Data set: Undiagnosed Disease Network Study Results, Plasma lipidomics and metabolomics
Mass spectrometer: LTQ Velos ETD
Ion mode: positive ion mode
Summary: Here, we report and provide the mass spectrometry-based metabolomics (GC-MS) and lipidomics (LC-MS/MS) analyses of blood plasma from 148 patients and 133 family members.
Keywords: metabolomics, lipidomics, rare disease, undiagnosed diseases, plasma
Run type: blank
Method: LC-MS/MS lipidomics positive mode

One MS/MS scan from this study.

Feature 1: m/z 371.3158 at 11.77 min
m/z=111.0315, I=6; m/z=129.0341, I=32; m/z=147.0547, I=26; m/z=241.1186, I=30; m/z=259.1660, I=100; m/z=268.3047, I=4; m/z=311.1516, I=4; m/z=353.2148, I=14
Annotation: Ion formula C22H43O4+; adduct and structure open. This scan alone may not settle the call. Much of the strong signal is not assigned to this ion.
